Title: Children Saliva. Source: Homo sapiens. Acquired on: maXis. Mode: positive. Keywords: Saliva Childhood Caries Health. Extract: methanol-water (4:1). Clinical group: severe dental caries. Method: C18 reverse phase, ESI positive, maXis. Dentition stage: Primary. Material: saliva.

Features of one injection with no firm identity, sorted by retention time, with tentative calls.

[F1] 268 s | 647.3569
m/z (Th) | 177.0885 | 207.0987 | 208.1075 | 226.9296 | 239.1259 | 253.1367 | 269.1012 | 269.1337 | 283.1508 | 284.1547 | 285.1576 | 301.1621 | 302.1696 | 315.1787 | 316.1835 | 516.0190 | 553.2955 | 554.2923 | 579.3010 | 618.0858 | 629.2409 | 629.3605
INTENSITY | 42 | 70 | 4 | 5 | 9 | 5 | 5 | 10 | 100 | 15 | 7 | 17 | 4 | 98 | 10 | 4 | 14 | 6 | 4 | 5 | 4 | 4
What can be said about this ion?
[M+H]+ of C24H46N12O9; best candidate, uncertain: COCN(COC)c1nc(NCOCNc2nc(N(COC)COC)nc(N(COC)COC)n2)nc(N(COC)COC)n1.
Assigned peaks: 553.2955: C21H37N12O6+ loss of C3H10O3; 208.1075: C10H14N3O2+; 177.0885: C7H9N6+
Chance of each structure for C24H46N12O9 [M+H]+: COCN(COC)c1nc(NCOCNc2nc(N(COC)COC)nc(N(COC)COC)n2)nc(N(COC)COC)n1 (0.55); other (0.45)

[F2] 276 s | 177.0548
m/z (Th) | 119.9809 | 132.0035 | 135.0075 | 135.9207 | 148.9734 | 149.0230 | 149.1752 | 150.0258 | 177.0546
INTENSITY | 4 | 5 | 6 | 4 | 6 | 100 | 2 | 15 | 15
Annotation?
[M+H-H2O]+ of C10H10O4; best candidate, uncertain: Monoethyl phthalate, CCOC(=O)c1ccccc1C(=O)O.
Assigned peaks: 177.0546: C10H9O3+ precursor; 149.0230: C8H5O3+ loss of C2H4
Chance of each structure for C10H10O4 [M+H-H2O]+: Monoethyl phthalate, CCOC(=O)c1ccccc1C(=O)O (0.53); other (0.47)

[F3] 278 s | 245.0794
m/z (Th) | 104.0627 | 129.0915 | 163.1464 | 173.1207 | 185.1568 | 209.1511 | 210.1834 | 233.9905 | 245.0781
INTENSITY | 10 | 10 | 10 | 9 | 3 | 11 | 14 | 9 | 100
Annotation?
Ion formula probably C12H14NaO4+. A better scan would help confirm this.

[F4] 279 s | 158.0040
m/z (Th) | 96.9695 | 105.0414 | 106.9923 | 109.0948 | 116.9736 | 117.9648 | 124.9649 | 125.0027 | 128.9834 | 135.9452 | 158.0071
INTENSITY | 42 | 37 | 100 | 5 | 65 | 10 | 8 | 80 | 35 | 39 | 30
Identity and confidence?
Reads as calcium adduct ion (CaC8H6O+).

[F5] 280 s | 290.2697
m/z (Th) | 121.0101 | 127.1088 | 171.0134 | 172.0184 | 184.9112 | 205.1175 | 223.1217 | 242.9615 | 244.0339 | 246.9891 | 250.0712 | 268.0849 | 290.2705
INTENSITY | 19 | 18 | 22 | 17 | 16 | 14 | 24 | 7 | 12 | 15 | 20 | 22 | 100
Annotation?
Ion formula probably C16H36NO3+. A better scan would help confirm this. Some main peaks are unassigned, so the spectrum may be mixed.

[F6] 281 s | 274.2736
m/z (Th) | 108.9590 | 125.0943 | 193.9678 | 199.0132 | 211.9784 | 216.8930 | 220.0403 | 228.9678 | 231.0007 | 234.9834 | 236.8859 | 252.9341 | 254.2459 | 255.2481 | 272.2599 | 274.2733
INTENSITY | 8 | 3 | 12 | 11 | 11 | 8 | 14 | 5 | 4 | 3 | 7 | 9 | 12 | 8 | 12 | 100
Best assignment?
Ion formula probably C16H36NO2+. A better scan would help confirm this.

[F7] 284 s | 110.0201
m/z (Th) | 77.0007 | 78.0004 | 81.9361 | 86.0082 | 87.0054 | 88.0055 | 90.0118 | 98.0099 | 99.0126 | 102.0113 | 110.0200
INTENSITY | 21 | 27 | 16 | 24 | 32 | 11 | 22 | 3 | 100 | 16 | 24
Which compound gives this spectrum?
Reads as magnesium adduct ion (MgC2H7O2Na+). A better scan would help confirm this.

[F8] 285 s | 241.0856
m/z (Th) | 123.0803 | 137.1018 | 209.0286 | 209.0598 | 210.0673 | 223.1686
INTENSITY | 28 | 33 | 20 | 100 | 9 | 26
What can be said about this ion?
Ion formula probably C15H13O3+.

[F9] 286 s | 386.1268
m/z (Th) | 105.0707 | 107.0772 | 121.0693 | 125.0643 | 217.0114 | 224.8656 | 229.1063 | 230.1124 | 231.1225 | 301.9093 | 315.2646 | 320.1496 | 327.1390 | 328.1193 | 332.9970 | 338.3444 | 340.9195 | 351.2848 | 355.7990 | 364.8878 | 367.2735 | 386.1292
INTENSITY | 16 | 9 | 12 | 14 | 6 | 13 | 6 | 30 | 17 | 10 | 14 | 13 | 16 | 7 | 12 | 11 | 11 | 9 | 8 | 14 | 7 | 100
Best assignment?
Ion formula probably C18H20N5O3S+. A better scan would help confirm this.

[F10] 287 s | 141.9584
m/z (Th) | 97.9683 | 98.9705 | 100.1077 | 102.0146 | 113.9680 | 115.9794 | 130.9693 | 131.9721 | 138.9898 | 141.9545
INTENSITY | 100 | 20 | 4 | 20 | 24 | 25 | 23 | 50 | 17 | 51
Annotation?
Reads as inorganic or metal-containing ion.

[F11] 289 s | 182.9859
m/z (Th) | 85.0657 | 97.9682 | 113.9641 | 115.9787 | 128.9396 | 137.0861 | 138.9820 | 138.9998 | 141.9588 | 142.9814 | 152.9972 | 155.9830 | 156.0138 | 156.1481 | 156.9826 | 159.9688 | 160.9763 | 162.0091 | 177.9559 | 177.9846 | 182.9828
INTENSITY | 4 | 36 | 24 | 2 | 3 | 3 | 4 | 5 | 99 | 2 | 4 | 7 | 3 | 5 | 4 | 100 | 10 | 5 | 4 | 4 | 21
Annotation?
Reads as inorganic or metal-containing ion.

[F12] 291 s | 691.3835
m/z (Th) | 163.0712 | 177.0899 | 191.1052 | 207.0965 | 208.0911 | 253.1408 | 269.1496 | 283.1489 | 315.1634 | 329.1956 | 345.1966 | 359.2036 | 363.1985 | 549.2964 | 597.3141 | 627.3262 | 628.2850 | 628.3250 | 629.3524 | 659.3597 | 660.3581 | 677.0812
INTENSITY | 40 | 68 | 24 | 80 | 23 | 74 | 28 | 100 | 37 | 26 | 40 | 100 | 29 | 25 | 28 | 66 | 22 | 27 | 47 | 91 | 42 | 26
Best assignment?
Ion C42H51N4O5+, likely [M+H]+ of C42H50N4O5; structure open. A better scan would help confirm this.
Assigned peaks: 659.3597: C41H47N4O4+ loss of CH4O; 629.3524: C40H45N4O3+ loss of C2H6O2; 628.3250: C41H44N2O4+•; 597.3141: C40H41N2O3+ loss of C2H10N2O2; 549.2964: C37H41O4+; 363.1985: C27H25N+•; 345.1966: C23H25N2O+; 329.1956: C18H25N4O2+; 315.1634: C22H21NO+•; 283.1489: C22H19+; 269.1496: C13H21N2O4+; 253.1408: C12H19N3O3+•; 207.0965: C7H15N2O5+; 163.0712: C5H11N2O4+
Chance of each structure for C42H50N4O5 [M+H]+: CCC12CC3CC4(CN5CCC67C(=C(C(=O)OC)CC8(CCOC48)C56)Nc4ccccc47)CN4c5ccccc5C5(CCN(CC(O)C1O)C25)C34 (0.21); other (0.79)

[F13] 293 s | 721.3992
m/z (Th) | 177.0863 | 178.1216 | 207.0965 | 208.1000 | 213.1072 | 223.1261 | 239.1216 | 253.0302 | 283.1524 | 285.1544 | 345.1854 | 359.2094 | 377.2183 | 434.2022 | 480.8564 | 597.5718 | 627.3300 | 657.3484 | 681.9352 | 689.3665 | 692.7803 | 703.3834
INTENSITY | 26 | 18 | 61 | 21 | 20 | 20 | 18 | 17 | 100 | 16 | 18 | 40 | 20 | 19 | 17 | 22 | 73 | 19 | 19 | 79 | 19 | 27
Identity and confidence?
Ion formula probably C43H53N4O6+. A better scan would help confirm this.
Assigned peaks: 703.3834: C43H51N4O5+ loss of H2O; 689.3665: C42H49N4O5+ loss of CH4O; 377.2183: C19H29N4O4+; 345.1854: C24H25O2+; 213.1072: C6H17N2O6+; 207.0965: C7H15N2O5+; 178.1216: C11H16NO+; 177.0863: C6H13N2O4+

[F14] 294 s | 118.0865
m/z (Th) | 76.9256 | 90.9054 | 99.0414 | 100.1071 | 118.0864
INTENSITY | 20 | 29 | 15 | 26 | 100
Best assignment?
The ion is C5H12NO2+.

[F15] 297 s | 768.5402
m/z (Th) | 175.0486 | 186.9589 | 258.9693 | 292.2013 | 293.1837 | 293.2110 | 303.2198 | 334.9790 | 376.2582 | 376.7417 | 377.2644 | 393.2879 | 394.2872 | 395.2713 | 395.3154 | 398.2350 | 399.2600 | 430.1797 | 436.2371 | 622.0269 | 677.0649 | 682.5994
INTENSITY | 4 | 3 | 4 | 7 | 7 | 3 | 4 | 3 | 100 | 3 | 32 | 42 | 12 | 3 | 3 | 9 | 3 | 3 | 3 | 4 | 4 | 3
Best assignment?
Ion formula probably C42H70N7O6+. Another ion of the same compound would help confirm this.
Assigned peaks: 394.2872: C25H36N3O+; 376.2582: C21H34N3O3+; 292.2013: C16H26N3O2+

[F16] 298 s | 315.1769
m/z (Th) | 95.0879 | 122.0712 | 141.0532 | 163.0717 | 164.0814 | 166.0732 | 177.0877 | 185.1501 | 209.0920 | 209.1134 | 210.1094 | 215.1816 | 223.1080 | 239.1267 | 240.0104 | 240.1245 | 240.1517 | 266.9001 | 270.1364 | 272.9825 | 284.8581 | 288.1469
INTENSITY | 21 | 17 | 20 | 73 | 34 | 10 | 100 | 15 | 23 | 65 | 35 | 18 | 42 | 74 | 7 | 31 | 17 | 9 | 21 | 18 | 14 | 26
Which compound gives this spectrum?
Ion formula probably C12H23N6O4+. A better scan would help confirm this.
Assigned peaks: 239.1267: C11H17N3O3+•; 209.1134: C8H13N6O+; 209.0920: C10H13N2O3+; 185.1501: C7H17N6+; 177.0877: C6H13N2O4+; 164.0814: C8H10N3O+; 141.0532: C5H7N3O2+•; 122.0712: C6H8N3+
Chance of each structure for C12H22N6O4 [M+H]+: COCNc1nc(NCC(C)=O)nc(N(COC)COC)n1 (0.33); other (0.67)

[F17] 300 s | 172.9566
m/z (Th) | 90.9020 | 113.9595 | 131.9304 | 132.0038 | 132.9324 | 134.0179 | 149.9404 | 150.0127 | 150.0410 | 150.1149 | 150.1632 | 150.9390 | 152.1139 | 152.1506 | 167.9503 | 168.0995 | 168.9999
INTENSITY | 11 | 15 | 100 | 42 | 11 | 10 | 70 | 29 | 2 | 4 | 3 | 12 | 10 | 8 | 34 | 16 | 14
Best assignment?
Reads as inorganic or metal-containing ion.

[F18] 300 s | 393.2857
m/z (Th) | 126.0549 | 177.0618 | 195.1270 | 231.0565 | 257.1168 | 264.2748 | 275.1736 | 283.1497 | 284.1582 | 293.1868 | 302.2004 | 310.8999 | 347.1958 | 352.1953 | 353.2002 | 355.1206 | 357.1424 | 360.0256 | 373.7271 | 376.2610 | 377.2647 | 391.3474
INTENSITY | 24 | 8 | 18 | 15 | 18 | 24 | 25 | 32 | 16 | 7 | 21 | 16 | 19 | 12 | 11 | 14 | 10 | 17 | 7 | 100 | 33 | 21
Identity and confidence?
The ion is C21H37N4O3+. A better scan would help confirm this.

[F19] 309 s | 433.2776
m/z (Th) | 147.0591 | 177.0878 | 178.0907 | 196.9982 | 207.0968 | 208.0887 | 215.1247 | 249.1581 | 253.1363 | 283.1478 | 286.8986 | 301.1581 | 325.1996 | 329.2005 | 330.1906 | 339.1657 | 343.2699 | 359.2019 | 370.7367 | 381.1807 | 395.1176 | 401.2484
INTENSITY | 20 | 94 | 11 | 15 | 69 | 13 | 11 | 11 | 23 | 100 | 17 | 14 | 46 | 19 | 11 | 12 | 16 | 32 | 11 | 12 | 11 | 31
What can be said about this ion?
Ion formula probably C18H37N6O6+.
Assigned peaks: 401.2484: C17H33N6O5+ loss of CH4O; 359.2019: C14H27N6O5+ loss of C4H10O; 343.2699: C17H35N4O3+ loss of CH2N2O3; 325.1996: C16H27N3O4+•; 215.1247: C7H15N6O2+; 207.0968: C7H15N2O5+

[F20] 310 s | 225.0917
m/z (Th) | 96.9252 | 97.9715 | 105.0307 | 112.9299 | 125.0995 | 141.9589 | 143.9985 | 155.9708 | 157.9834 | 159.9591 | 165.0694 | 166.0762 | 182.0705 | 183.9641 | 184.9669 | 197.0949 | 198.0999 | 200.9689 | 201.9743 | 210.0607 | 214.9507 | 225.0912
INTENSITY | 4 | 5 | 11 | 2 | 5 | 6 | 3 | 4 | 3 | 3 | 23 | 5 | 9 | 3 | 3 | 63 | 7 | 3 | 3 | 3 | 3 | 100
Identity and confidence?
The ion is C15H13O2+. A better scan would help confirm this.
Assigned peaks: 225.0912: C15H13O2+ precursor; 197.0949: C14H13O+ loss of CO; 165.0694: C13H9+ loss of C2H4O2
Chance of each structure for C15H14O3 [M+H-H2O]+: methyl 2-hydroxy-2,2-diphenylacetate, COC(=O)C(O)(c1ccccc1)c1ccccc1 (0.44); other (0.56)

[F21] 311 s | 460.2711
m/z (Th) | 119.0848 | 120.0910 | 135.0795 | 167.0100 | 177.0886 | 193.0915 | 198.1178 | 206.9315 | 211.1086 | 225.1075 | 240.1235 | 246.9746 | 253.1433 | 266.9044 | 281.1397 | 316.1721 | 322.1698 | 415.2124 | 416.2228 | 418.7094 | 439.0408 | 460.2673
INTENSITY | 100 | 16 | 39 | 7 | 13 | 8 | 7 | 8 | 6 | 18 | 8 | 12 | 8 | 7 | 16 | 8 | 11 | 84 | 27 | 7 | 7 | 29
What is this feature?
Ion formula probably C27H34N5O2+. A better scan would help confirm this.
Assigned peaks: 460.2673: C27H34N5O2+ precursor; 416.2228: C25H28N4O2+•; 415.2124: C25H27N4O2+ loss of C2H7N; 281.1397: C16H17N4O+; 253.1433: C15H17N4+; 240.1235: C13H14N5+; 177.0886: C9H11N3O+•; 135.0795: C9H11O+; 119.0848: C9H11+

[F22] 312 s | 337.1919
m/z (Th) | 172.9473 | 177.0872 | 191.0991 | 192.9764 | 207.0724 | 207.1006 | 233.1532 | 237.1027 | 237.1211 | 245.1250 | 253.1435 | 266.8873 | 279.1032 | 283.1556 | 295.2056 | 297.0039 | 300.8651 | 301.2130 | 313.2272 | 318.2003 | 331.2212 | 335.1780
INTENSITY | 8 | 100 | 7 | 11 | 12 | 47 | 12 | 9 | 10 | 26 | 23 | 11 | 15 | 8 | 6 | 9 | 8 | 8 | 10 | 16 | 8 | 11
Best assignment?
The ion is C21H25N2O2+. Some main peaks are unassigned, so the spectrum may be mixed.
